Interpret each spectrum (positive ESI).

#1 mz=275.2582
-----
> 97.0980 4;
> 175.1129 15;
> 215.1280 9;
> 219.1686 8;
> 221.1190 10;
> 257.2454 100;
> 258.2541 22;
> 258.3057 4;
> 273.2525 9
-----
Ion formula probably C16H35O3+. Estimated probability 0.51. RT = 7.6 min.
Assigned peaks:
- m/z 257.2454 C16H33O2+ (H2O lost)
Chance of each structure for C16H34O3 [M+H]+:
- 6-(1-hydroxypentyl)undecane-5,7-diol, CCCCC(O)C(C(O)CCCC)C(O)CCCC, p=12%
- none of these, p=88%

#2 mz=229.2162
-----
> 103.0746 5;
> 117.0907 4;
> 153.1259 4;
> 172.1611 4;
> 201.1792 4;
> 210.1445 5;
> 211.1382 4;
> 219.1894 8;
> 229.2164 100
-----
C14H29O2+; most likely C14H28O2 as [M+H]+. No structure assigned. RT = 7.6 min

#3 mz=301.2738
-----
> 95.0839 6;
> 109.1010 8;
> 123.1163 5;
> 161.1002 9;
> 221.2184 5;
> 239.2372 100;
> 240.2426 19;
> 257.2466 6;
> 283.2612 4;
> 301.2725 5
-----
Ion formula probably C18H37O3+. A better scan would help confirm this. Estimated probability 0.85. RT = 7.7 min.
Assigned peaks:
- m/z 109.1010 C8H13+
- m/z 123.1163 C9H15+
- m/z 239.2372 C16H31O+ (C2H6O2 lost)
- m/z 257.2466 C16H33O2+ (C2H4O lost)
- m/z 301.2725 precursor
Chance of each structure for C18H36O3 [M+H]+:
- 2-hydroxyoctadecanoate, CCCCCCCCCCCCCCCCC(O)C(=O)O, p=7%
- 4-[2-(2-hydroxyethoxy)ethyl]-2,2-dimethyldodecan-3-one, CCCCCCCCC(CCOCCO)C(=O)C(C)(C)C, p=3%
- none of these, p=90%

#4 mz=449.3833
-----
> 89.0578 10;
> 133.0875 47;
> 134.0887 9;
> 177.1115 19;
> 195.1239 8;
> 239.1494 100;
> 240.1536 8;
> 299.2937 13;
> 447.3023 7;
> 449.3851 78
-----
C25H53O6+; most likely C25H52O6 as [M+H]+. No structure assigned. A better scan would help confirm this. Estimated probability 0.86. RT = 7.7 min.
Assigned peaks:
- m/z 195.1239 C8H19O5+
- m/z 239.1494 C10H23O6+
- m/z 299.2937 C19H39O2+
- m/z 449.3851 precursor
Chance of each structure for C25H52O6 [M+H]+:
- CCCCCCCCCCCCCCCOCCOCCOCCOCCOCCO, p=31%
- CCCCCCCCOCCOCCOCCOCCOCCOCCCCCCC, p=6%
- CCCCCCCCCCOCCOCCOCCOCCOCCOCCCCC, p=5%
- none of these, p=58%

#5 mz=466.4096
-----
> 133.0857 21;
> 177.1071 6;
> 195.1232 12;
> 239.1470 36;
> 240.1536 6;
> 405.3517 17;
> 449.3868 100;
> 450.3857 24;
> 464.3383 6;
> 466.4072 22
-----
Ion formula probably C25H56NO6+. Another ion of the same compound would help confirm this. Estimated probability 0.80. RT = 7.7 min.
Assigned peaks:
- m/z 195.1232 C8H19O5+
- m/z 239.1470 C10H23O6+
- m/z 449.3868 C25H53O6+ (NH3 lost)
- m/z 466.4072 precursor

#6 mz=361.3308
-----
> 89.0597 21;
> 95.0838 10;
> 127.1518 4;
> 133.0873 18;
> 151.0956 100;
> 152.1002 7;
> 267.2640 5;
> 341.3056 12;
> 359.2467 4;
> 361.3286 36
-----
C21H45O4+; most likely C21H44O4 as [M+H]+. No structure assigned. A better scan would help confirm this. Estimated probability 0.90. RT = 7.7 min.
Assigned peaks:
- m/z 151.0956 C6H15O4+
- m/z 361.3286 precursor
Chance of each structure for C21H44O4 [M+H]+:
- 2-[2-(2-pentadecoxyethoxy)ethoxy]ethanol, CCCCCCCCCCCCCCCOCCOCCOCCO, p=31%
- none of these, p=69%

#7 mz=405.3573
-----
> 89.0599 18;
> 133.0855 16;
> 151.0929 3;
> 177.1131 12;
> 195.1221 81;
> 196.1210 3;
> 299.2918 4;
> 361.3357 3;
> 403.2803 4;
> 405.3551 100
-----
[M+H]+ of C23H48O5; a weak lead is 2-[2-[2-(2-pentadecoxyethoxy)ethoxy]ethoxy]ethanol, CCCCCCCCCCCCCCCOCCOCCOCCOCCO or something close to it. Likely class: Organooxygen compounds. Estimated probability 0.64. RT = 7.8 min.
Assigned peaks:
- m/z 195.1221 C8H19O5+
- m/z 299.2918 C19H39O2+
- m/z 405.3551 precursor
Chance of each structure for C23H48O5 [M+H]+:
- 2-[2-[2-(2-pentadecoxyethoxy)ethoxy]ethoxy]ethanol, CCCCCCCCCCCCCCCOCCOCCOCCOCCO, p=64%
- none of these, p=36%

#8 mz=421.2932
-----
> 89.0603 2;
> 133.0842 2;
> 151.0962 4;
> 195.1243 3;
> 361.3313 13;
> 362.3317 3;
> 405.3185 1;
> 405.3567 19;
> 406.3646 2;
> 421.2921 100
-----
Ion formula probably C23H42NaO5+. Another ion of the same compound would help confirm this. RT = 7.8 min

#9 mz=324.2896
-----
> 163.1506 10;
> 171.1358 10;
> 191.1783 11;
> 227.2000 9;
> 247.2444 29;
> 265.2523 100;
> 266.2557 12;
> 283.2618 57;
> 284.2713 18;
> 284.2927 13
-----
Ion formula probably C20H38NO2+. Estimated probability 0.64. RT = 7.8 min.
Assigned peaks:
- m/z 191.1783 C14H23+
- m/z 227.2000 C14H27O2+ (C6H11N lost)
- m/z 265.2523 C18H33O+ (C2H5NO lost)
- m/z 283.2618 C18H35O2+ (C2H3N lost)

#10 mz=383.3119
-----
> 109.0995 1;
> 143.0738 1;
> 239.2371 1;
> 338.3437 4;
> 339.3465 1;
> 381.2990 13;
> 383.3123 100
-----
Ion formula probably C23H43O4+. A better scan would help confirm this. RT = 7.8 min

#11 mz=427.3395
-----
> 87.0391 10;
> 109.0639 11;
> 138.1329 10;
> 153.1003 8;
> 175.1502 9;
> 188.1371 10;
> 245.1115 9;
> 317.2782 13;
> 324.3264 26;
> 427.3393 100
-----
The ion is C23H48NaO5+. Another ion of the same compound would help confirm this. RT = 7.8 min

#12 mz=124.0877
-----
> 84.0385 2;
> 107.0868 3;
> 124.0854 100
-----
Ion formula probably C6H10N3+. A better scan would help confirm this. RT = 7.8 min

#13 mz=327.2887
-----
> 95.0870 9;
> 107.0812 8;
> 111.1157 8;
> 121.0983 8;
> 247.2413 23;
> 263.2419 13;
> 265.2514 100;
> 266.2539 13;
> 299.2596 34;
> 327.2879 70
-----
C20H39O3+; most likely C20H38O3 as [M+H]+. No structure assigned. Estimated probability 0.73. RT = 7.8 min.
Assigned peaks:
- m/z 111.1157 C8H15+
- m/z 247.2413 C18H31+ (C2H8O3 lost)
- m/z 265.2514 C18H33O+ (C2H6O2 lost)
- m/z 299.2596 C18H35O3+ (C2H4 lost)
- m/z 327.2879 precursor

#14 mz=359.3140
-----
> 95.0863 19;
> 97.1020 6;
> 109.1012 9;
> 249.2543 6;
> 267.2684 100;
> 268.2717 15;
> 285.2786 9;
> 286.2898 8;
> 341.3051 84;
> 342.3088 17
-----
Likely the lipid MG 18:0 (C21H42O4, [M+H]+). Estimated probability 0.74. RT = 7.9 min.
Assigned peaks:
- m/z 95.0863 C7H11+
- m/z 97.1020 C7H13+
- m/z 109.1012 C8H13+
- m/z 267.2684 C18H35O+ (C3H8O3 lost)
- m/z 285.2786 C18H37O2+ (C3H6O2 lost)
- m/z 341.3051 C21H41O3+ (H2O lost)

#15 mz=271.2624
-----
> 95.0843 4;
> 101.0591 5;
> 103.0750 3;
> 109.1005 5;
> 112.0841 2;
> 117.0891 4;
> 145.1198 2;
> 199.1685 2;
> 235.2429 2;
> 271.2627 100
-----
The ion is C17H35O2+. RT = 7.9 min

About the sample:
Species: Homo sapiens
Instrument: maXis
Study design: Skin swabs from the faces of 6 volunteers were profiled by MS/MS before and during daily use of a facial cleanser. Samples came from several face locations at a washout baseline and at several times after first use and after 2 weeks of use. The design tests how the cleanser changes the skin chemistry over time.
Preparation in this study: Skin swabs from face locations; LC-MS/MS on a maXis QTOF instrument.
Material: facial skin swab
Time: day 1, 24 hours after first use
Treatment: Colgate facial cleanser
Project: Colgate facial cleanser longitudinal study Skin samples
